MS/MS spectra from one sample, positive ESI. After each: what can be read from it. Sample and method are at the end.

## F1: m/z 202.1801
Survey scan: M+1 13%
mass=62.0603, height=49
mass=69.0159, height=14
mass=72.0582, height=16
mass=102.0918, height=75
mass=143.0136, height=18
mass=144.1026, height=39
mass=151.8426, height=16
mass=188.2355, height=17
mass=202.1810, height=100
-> [M+H]+ of C11H23NO2, probably 4-Hydroxy-1-(2-hydroxyethyl)-2,2,6,6-tetramethylpiperidine, CC1(C)CC(O)CC(C)(C)N1CCO. It comes off at 318 s. CE 35.
Fragment ions: 202.1810: precursor | 144.1026: C7H14NO2+ loss of C4H10 | 102.0918: C5H12NO+ loss of C6H12O | 62.0603: C2H8NO+ loss of C9H16O
Structure candidates for C11H23NO2 [M+H]+, most likely first: 4-Hydroxy-1-(2-hydroxyethyl)-2,2,6,6-tetramethylpiperidine, CC1(C)CC(O)CC(C)(C)N1CCO: 0.82 | none of these: 0.18

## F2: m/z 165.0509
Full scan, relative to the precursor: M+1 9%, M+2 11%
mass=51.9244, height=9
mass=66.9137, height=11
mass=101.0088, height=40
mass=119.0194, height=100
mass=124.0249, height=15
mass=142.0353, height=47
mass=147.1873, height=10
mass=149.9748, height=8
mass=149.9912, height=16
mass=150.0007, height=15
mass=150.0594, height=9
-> Likely magnesium adduct ion: MgC6H9N2O2+. It comes off at 318 s. CE 35.

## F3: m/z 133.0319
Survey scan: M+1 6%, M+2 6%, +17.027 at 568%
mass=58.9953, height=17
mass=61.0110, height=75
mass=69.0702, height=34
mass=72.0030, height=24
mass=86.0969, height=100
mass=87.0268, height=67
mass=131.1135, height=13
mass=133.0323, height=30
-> Losses from the precursor: CH2O2 to 87.0268. It comes off at 319 s. CE 35.

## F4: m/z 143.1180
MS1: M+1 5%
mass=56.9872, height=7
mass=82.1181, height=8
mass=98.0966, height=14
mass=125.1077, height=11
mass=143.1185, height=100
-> Ion formula C7H15N2O+; adduct and structure open. Likely class: Carboxylic acids and derivatives. It comes off at 319 s. CE 35.
Fragment ions: 143.1185: precursor | 125.1077: C7H13N2+ loss of H2O | 98.0966: C6H12N+ loss of CH3NO
Structure candidates, most likely first: N-Methyllysine, CNCCCCC(N)C(=O)O as [M+H-H2O]+: 0.30 | CCCCCC=NNC=O as [M+H]+ (in silico): 0.04 | N-[(2S)-3,3-dimethylpyrrolidin-2-yl]formamide, CC1(C)CCNC1NC=O as [M+H]+: 0.03 | none of these: 0.63

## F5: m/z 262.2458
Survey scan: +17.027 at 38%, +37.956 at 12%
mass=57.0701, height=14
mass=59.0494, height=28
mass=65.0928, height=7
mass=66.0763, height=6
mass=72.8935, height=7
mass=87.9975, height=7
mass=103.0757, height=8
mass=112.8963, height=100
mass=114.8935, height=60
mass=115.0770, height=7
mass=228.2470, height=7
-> Ion formula C15H33O3+; adduct and structure open. The selected precursor is its M+1 isotope peak. It comes off at 319 s. CE 35.

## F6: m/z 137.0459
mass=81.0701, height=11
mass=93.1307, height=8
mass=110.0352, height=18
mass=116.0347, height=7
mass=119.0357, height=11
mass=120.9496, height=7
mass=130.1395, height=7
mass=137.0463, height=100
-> [M+H]+ of C5H4N4O; best candidate, uncertain: Allopurinol, Oc1ncnc2n[nH]cc12. The spectrum may be mixed. It comes off at 319 s. CE 35.

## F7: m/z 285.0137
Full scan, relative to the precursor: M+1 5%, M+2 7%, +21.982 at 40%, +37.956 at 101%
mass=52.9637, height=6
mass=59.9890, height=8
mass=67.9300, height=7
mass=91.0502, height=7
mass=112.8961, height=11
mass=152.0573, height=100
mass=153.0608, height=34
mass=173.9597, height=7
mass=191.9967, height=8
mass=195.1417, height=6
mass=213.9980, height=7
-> Ion formula C6H15KO8P+; adduct and structure open. This ion alone may not settle the call. Some main peaks are unassigned, so the spectrum may be mixed. It comes off at 321 s. CE 35.

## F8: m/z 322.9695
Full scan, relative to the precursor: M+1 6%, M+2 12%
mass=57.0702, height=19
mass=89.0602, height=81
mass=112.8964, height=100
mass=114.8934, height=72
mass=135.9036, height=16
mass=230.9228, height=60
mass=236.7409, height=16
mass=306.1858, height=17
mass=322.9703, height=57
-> Reads as inorganic or metal-containing ion. It comes off at 321 s. CE 35.

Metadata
Species: Vibrio cholerae
Instrument: Thermo Fusion Orbitrap
Method: hilic pos
Strain: N16961 background
Material: bacterial cells
Run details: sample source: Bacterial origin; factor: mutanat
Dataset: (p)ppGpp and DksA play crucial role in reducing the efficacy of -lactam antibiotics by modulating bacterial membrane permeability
